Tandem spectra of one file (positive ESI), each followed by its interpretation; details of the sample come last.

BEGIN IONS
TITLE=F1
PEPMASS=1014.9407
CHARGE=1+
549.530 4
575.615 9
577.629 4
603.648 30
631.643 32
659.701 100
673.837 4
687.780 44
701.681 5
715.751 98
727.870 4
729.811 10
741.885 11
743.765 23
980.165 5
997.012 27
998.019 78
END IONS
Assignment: Best ion formula, uncertain: C65H124NO6+. Elutes at 31.3 min.

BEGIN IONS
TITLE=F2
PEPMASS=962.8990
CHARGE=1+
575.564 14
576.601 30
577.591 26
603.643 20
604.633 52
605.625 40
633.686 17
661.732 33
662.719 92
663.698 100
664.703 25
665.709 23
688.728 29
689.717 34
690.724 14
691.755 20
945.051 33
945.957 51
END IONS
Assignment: Best ion formula, uncertain: C61H118NO6+. What was isolated is the M+2 isotope of that ion. Elutes at 30.7 min.

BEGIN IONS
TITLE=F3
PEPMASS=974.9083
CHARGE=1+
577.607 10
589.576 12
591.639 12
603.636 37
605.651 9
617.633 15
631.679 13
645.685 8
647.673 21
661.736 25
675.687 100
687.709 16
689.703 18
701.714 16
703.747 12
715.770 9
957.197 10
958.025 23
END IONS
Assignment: Best ion formula, uncertain: C62H120NO6+. Elutes at 31.0 min.

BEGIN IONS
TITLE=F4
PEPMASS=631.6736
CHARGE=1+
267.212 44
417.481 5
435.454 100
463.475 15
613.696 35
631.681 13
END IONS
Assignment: Composition C44H87O+; not identified further. A better scan would help confirm this. Elutes at 29.9 min.
Peak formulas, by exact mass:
- 435.454 C30H59O+

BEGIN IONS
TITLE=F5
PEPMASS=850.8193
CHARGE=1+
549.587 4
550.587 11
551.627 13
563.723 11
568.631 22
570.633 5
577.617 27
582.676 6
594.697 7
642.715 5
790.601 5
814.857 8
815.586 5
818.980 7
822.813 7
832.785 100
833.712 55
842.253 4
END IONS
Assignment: Best ion formula, uncertain: C54H108NO5+. Elutes at 29.8 min.

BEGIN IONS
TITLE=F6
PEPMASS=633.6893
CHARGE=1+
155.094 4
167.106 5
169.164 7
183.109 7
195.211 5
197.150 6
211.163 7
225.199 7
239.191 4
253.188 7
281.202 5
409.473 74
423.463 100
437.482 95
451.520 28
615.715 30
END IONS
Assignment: Best ion formula, uncertain: C44H89O+. A better scan would help confirm this. Much of the strong signal is not assigned to this ion. Elutes at 30.3 min.

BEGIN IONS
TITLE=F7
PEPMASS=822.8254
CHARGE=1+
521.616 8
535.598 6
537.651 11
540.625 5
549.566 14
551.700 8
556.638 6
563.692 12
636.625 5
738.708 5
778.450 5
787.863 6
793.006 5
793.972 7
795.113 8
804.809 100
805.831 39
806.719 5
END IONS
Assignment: Best ion formula, uncertain: C53H108NO4+. Elutes at 30.6 min.

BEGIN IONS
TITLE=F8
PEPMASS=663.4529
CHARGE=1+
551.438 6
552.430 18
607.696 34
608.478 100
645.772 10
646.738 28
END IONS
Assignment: Composition C42H64O4P+; not identified further. A better scan would help confirm this. Elutes at 31.2 min.

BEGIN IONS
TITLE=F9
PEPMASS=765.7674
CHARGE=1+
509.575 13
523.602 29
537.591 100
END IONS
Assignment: Best ion formula, uncertain: C50H101O4+. A better scan would help confirm this. Much of the strong signal is not assigned to this ion. Elutes at 30.3 min.

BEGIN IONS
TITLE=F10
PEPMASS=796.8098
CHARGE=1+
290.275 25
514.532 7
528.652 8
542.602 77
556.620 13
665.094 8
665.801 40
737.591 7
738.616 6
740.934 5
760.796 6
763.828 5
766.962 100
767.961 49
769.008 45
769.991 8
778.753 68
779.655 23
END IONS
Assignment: Best ion formula, uncertain: C51H106NO4+. Another ion of the same compound would help confirm this. Elutes at 30.7 min.

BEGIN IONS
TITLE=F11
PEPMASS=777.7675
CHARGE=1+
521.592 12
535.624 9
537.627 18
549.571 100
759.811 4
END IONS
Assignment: Best ion formula, uncertain: C51H101O4+. A better scan would help confirm this. Much of the strong signal is not assigned to this ion. Elutes at 29.9 min.

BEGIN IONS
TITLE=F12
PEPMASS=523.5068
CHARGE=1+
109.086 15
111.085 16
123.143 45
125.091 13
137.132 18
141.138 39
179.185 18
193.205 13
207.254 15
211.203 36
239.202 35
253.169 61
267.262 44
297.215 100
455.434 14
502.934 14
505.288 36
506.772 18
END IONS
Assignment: Best ion formula, uncertain: C34H67O3+. A better scan would help confirm this. Much of the strong signal is not assigned to this ion. Elutes at 29.8 min.

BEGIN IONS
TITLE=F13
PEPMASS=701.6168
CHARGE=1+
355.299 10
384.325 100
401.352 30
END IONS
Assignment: Tentatively CCCCCCC(O)CCCCCCCCCCC(=O)NCc1cccc(CNC(=O)CCCCCCCCCCC(O)CCCCCC)c1 or a related isomer (C44H80N2O4, [M+H]+). Class: Fatty Acyls. Elutes at 30.5 min.
Peak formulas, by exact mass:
- 401.352 C26H45N2O+
- 384.325 C26H42NO+
- 355.299 C25H39O+
Chance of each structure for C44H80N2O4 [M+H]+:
- CCCCCCC(O)CCCCCCCCCCC(=O)NCc1cccc(CNC(=O)CCCCCCCCCCC(O)CCCCCC)c1, p=53%
- other, p=47%

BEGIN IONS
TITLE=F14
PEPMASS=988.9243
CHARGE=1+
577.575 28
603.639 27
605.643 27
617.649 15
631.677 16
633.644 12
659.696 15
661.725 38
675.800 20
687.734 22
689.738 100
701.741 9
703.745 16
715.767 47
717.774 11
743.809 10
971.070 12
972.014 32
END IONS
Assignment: Best ion formula, uncertain: C63H122NO6+. Elutes at 31.4 min.

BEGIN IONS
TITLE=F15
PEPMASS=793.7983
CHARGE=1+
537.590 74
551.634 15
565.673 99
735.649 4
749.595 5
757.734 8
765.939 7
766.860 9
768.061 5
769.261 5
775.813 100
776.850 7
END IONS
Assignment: Best ion formula, uncertain: C52H105O4+. A better scan would help confirm this. Elutes at 30.9 min.

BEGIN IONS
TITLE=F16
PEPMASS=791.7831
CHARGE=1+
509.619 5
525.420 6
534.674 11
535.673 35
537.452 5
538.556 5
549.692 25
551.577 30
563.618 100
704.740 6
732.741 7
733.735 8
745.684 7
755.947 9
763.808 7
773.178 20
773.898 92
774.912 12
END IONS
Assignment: Best ion formula, uncertain: C52H103O4+. Another ion of the same compound would help confirm this. Elutes at 30.4 min.

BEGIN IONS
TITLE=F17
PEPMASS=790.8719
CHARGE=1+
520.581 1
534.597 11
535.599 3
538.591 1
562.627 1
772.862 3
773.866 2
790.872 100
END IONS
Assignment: Tentatively N,N-dioctadecyloctadecan-1-amine oxide, CCCCCCCCCCCCCCCCCC[N+]([O-])(CCCCCCCCCCCCCCCCCC)CCCCCCCCCCCCCCCCCC or a related isomer (C54H111NO, [M+H]+). Elutes at 30.0 min.
Peak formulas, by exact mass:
- 790.872 precursor
- 772.862 C54H110N+ (H2O lost)
- 562.627 C39H80N+
- 538.591 C36H76NO+
- 534.597 C37H76N+
- 520.581 C36H74N+
Chance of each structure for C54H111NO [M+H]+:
- N,N-dioctadecyloctadecan-1-amine oxide, CCCCCCCCCCCCCCCCCC[N+]([O-])(CCCCCCCCCCCCCCCCCC)CCCCCCCCCCCCCCCCCC, p=60%
- other, p=40%

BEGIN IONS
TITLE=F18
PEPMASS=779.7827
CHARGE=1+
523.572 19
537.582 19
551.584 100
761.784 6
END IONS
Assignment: Best ion formula, uncertain: C51H103O4+. A better scan would help confirm this. Much of the strong signal is not assigned to this ion. Elutes at 30.7 min.

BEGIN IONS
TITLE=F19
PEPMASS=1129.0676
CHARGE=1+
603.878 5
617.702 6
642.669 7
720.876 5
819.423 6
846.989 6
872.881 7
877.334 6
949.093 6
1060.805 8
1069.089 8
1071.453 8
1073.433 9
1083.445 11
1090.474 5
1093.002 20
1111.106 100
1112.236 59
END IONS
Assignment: Best ion formula, uncertain: C73H140NO6+. What was isolated is the M+2 isotope of that ion. Elutes at 30.9 min.

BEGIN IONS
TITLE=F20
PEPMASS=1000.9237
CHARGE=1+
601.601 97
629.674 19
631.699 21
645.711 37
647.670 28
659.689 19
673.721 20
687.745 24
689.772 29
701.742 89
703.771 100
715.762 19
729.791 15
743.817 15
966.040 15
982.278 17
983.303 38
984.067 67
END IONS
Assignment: Best ion formula, uncertain: C64H122NO6+. Elutes at 31.2 min.

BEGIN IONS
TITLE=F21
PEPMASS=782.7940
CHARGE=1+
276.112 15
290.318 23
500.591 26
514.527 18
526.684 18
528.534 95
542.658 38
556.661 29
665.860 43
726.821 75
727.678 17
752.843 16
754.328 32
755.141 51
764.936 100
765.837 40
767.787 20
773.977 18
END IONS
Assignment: Best ion formula, uncertain: C50H104NO4+. Another ion of the same compound would help confirm this. Elutes at 30.1 min.

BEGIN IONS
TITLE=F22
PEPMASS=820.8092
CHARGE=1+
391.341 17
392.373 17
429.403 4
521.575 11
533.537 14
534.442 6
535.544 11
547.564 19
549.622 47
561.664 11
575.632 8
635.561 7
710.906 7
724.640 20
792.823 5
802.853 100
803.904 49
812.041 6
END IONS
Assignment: Best ion formula, uncertain: C53H106NO4+. A better scan would help confirm this. Elutes at 30.1 min.

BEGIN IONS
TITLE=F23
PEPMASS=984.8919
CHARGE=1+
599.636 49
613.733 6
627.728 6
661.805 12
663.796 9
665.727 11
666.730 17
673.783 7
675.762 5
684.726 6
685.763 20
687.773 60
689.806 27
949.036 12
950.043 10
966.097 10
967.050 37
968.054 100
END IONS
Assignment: Best ion formula, uncertain: C63H118NO6+. Elutes at 30.2 min.

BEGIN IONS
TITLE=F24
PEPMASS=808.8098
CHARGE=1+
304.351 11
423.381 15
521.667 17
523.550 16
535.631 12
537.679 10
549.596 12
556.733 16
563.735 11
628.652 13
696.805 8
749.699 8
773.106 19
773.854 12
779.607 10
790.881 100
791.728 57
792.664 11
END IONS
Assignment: Best ion formula, uncertain: C52H106NO4+. A better scan would help confirm this. Elutes at 30.3 min.

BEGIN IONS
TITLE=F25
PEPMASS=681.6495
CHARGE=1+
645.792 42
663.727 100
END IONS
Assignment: Likely inorganic or metal-containing ion. Elutes at 31.1 min.

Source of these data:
Source given for the study: soil microbial community
Acquired on: LTQ Orbitrap Velos Pro
Preparation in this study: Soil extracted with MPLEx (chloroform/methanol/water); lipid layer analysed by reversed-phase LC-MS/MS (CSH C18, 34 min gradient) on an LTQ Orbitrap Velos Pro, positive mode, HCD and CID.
This injection: method: LC-MS/MS positive mode, reversed-phase lipidomics; treatment: rewetting with water to 19% gravimetric water; time: 10 min after wet-up; material: arid grassland soil
Dataset: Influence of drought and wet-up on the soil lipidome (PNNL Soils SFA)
